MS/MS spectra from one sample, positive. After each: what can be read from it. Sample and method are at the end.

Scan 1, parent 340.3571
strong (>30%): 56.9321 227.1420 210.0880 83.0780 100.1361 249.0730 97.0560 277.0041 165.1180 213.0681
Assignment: Unknown. Retention 2160 s.

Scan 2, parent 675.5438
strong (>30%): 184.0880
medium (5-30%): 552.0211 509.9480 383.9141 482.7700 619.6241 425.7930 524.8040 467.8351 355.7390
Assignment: Best ion formula, uncertain: C37H76N2O6P+. Confidence 0.62. Retention 2160 s.

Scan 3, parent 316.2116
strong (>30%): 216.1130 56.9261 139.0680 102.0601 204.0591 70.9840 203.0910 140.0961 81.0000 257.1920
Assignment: Best ion formula, uncertain: C16H30NO5+. Much of the strong signal is not assigned to this ion. Retention 2160 s.

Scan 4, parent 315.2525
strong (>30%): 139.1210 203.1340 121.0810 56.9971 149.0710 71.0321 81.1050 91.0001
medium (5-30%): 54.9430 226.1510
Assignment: No annotation. Retention 2160 s.

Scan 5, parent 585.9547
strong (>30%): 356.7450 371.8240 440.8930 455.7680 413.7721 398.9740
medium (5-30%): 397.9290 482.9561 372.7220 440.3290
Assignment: Likely inorganic or metal-containing ion. Confidence 0.65. Retention 2160 s.

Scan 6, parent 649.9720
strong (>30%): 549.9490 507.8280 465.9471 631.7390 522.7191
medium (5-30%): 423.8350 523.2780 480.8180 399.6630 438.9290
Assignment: Likely inorganic or metal-containing ion. Confidence 0.65. Retention 2161 s.

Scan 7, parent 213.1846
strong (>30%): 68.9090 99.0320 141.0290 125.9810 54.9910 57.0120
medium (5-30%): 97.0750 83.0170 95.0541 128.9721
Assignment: Not annotated. Retention 2161 s.

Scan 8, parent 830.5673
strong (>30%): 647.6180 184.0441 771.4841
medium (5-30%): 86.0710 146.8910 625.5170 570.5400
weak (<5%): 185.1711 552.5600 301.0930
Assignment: Best ion formula, uncertain: C46H82NNaO8P+. Retention 2161 s.

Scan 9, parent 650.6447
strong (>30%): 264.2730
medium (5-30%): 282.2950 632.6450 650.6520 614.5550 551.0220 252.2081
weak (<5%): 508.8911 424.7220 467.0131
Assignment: Best ion formula, uncertain: C42H84NO3+. Much of the strong signal is not assigned to this ion. Retention 2161 s.

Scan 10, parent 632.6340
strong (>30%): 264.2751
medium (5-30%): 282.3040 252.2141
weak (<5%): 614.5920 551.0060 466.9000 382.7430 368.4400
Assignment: Ion formula C42H82NO2+; adduct and structure open. This scan alone may not settle the call. Much of the strong signal is not assigned to this ion. Retention 2162 s.

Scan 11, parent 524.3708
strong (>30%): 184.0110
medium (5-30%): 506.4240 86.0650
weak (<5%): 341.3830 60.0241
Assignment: Ion formula C26H55NO7P+; adduct and structure open. This scan alone may not settle the call. Much of the strong signal is not assigned to this ion. Retention 2162 s.

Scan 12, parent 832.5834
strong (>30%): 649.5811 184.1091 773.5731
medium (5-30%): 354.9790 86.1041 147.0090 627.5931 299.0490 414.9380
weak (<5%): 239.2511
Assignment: C46H84NNaO8P+; most likely C46H84NO8P as [M+Na]+. No structure assigned. Class: Glycerophospholipids. This scan alone may not settle the call. Confidence 0.88. Retention 2162 s.

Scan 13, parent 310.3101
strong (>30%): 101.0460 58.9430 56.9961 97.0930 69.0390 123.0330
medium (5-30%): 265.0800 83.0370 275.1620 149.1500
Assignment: Unknown. Retention 2162 s.

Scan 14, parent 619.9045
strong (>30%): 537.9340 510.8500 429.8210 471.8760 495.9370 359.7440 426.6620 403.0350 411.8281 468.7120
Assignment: Likely inorganic or metal-containing ion. Confidence 0.65. Retention 2162 s.

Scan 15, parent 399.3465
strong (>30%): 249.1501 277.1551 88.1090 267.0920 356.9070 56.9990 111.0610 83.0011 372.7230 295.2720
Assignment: Best ion formula, uncertain: C24H47O4+. This scan alone may not settle the call. Much of the strong signal is not assigned to this ion. Retention 2162 s.

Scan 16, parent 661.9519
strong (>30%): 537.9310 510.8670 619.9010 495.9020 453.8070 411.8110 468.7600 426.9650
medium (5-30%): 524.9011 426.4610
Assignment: Likely inorganic or metal-containing ion. Confidence 0.65. Retention 2164 s.

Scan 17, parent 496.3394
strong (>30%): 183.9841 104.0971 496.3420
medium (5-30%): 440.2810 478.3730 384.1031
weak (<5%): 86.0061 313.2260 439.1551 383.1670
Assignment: Ion formula C24H51NO7P+; adduct and structure open. This scan alone may not settle the call. Much of the strong signal is not assigned to this ion. Retention 2164 s.

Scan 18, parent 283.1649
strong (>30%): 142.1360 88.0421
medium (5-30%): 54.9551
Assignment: Best ion formula, uncertain: C14H23N2O4+. This scan alone may not settle the call. Retention 2164 s.

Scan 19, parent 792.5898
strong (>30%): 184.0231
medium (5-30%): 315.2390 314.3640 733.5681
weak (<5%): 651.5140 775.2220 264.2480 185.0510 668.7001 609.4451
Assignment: Best ion formula, uncertain: C46H83NO7P+. This scan alone may not settle the call. Retention 2164 s.

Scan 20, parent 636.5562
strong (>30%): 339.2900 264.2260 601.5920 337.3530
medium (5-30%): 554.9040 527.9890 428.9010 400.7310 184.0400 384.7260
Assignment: Best ion formula, uncertain: C39H74NO5+. Much of the strong signal is not assigned to this ion. Retention 2164 s.

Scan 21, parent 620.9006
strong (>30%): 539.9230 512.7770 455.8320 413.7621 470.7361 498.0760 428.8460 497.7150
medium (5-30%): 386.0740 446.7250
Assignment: Likely inorganic or metal-containing ion. Confidence 0.65. Retention 2164 s.

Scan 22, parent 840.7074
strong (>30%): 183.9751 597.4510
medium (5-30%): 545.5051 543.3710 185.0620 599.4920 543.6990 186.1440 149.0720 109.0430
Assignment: Best ion formula, uncertain: C53H94NO6+. Retention 2164 s.

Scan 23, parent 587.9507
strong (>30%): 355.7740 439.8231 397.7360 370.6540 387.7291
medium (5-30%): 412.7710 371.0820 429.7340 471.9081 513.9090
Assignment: Likely inorganic or metal-containing ion. Confidence 0.65. Retention 2164 s.

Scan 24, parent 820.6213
strong (>30%): 184.0370 [C4H11NO5P+]
medium (5-30%): 85.9940 637.5471 761.6850
weak (<5%): 146.9400 125.0300 790.7330
Assignment: Best ion formula, uncertain: C48H87NO7P+. Class: Glycerophospholipids. Confidence 0.60. Retention 2165 s.

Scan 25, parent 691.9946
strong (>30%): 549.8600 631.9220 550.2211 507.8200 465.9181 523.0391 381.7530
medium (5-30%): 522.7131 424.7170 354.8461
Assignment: Likely inorganic or metal-containing ion. Confidence 0.65. Retention 2166 s.

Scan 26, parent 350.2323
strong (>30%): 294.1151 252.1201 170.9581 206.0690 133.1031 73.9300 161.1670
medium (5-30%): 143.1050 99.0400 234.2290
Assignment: Best ion formula, uncertain: C20H32NO4+. Much of the strong signal is not assigned to this ion. Retention 2166 s.

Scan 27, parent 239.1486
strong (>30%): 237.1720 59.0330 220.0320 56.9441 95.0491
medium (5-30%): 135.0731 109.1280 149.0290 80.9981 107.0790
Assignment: No confident match or formula. Retention 2166 s.

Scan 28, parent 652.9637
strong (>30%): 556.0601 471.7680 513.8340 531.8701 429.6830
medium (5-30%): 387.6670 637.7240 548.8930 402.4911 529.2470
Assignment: Not annotated. Retention 2166 s.

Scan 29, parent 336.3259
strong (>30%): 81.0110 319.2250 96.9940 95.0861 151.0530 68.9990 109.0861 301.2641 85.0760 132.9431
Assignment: Unassigned. Retention 2166 s.

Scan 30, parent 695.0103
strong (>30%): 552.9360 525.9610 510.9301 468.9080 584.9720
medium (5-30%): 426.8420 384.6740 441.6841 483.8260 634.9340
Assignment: Likely inorganic or metal-containing ion. Confidence 0.65. Retention 2166 s.

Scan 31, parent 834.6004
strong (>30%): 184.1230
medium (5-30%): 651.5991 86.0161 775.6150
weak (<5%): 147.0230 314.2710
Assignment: Best ion formula, uncertain: C48H85NO8P+. This scan alone may not settle the call. Retention 2166 s.

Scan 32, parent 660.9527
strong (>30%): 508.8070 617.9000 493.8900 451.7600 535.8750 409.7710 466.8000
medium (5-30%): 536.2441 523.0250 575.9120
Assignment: Likely inorganic or metal-containing ion. Confidence 0.65. Retention 2166 s.

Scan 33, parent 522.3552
strong (>30%): 184.0600 [C8H10NO4+] 104.0031
medium (5-30%): 504.3900 339.2191
weak (<5%): 285.1550 86.1180 258.0550 299.0591 359.0910 71.0670
Assignment: Best ion formula, uncertain: C26H53NO7P+. Class: Glycerophospholipids. Confidence 0.57. Retention 2167 s.

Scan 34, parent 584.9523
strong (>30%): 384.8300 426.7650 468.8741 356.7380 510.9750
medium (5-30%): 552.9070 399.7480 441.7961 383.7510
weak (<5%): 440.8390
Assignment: Likely inorganic or metal-containing ion. Confidence 0.65. Retention 2167 s.

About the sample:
Sample origin: Homo sapiens
Acquired on: Orbitrap Eclipse
Run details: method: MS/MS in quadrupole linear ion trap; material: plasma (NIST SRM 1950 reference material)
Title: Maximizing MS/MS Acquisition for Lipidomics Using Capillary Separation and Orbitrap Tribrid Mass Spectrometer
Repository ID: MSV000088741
